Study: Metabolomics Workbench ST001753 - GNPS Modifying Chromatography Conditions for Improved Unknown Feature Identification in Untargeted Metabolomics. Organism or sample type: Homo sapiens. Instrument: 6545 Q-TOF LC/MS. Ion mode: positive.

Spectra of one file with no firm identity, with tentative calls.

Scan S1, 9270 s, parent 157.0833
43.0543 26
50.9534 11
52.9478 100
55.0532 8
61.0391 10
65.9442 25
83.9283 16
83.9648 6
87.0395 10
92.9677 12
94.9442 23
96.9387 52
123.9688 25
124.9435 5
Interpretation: Likely inorganic or metal-containing ion. This scan alone may not settle the call. Confidence 0.78.

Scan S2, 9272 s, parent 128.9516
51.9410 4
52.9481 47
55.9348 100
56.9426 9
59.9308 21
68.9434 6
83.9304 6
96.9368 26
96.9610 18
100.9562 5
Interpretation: Likely inorganic or metal-containing ion. Confidence 0.80.

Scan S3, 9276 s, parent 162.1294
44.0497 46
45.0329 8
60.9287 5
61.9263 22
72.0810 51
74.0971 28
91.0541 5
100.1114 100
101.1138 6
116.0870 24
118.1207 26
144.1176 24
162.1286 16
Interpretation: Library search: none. No formula scored well. Mass differences fit H2O to 144.1176, C2H6O to 116.0870. Fragments with one fitting formula: 100.1114 C6H14N+, 72.0810 C4H10N+, 44.0497 C2H6N+.

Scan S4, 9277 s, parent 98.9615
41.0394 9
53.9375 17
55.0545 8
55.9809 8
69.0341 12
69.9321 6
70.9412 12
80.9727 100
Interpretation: Likely inorganic or metal-containing ion. Confidence 0.80.

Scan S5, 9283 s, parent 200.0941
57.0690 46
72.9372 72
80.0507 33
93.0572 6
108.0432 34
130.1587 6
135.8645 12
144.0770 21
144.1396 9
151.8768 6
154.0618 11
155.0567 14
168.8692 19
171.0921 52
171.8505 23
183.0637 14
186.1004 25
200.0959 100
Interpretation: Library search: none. No formula scored well. Fragments with one fitting formula: 57.0690 C4H9+.

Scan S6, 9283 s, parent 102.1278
41.0394 5 C3H5+ loss of C3H11N
44.0498 20 C2H6N+ loss of C4H10
46.0282 4
46.0654 65 C2H8N+ loss of C4H8
57.0707 11
58.0654 100 C3H8N+ loss of C3H8
72.0811 22 C4H10N+ loss of C2H6
74.0967 72 C4H12N+ loss of C2H4
102.1276 59 C6H16N+ (precursor)
Interpretation: Likely Triethylamine, CCN(CC)CC (C6H15N, [M+H]+). Likely class: Organonitrogen compounds. Confidence 0.80.
Structure candidates for C6H15N [M+H]+, most likely first: Triethylamine, CCN(CC)CC (80%); not listed (20%)

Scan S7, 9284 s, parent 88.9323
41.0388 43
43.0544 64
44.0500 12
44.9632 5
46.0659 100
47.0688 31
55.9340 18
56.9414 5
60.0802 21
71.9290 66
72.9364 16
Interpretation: Reads as iron adduct ion (FeHO2+). Confidence 0.97.

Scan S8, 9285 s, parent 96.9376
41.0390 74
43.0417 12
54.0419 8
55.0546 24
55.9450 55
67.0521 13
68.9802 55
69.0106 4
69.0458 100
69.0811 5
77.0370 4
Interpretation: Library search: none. No formula scored well.

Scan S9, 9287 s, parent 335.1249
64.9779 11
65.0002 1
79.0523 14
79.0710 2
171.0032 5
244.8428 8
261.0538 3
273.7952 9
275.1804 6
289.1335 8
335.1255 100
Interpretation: Tentative composition C19H20NaO4+.

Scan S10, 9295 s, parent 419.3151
57.0697 58 C4H9+
71.0850 78 C5H11+
74.0957 11
85.1000 23 C6H13+
90.9761 7
149.0209 100
222.8205 7
239.0773 9
251.0442 8
275.1578 8
341.8102 8
Interpretation: Tentative composition C26H43O4+. The call may need more than this one scan. Confidence 0.73.

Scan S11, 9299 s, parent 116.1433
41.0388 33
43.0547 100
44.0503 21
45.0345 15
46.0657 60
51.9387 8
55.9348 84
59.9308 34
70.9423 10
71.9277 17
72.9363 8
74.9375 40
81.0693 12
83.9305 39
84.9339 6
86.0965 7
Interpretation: C7H18N+; most likely C7H17N as [M+H]+. No structure assigned. Much of the strong signal is not assigned to this ion.

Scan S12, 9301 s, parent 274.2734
58.0637 5
70.0648 3 C4H8N+
71.0844 12 C5H11+
85.1006 4 C6H13+
88.0753 18 C4H10NO+
106.0861 17 C4H12NO2+
111.1151 5
149.0227 4
167.9207 2
181.8684 7
186.8653 5
197.8706 5
211.8722 2
230.2430 4
239.9298 6
245.0128 4
256.2623 4 C16H34NO+ loss of H2O
274.2728 100 C16H36NO2+ (precursor)
Interpretation: Tentatively Lauryldiethanolamine, CCCCCCCCCCCCN(CCO)CCO or a related isomer (C16H35NO2, [M+H]+). Confidence 0.55.
Structure candidates, most likely first: Lauryldiethanolamine, CCCCCCCCCCCCN(CCO)CCO as [M+H]+ (33%); Palmitic acid, CCCCCCCCCCCCCCCC(=O)O as [M+NH4]+ (24%); not listed (43%)

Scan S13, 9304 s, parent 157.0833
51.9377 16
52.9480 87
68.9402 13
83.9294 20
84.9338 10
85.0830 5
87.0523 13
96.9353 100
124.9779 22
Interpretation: Likely inorganic or metal-containing ion. Confidence 0.80.

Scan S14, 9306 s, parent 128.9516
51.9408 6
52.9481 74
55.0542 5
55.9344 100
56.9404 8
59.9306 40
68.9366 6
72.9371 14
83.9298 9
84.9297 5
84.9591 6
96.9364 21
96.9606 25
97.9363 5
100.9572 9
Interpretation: Likely inorganic or metal-containing ion. Confidence 0.80.

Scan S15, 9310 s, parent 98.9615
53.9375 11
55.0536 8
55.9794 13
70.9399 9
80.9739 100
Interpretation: Likely inorganic or metal-containing ion. Confidence 0.80.
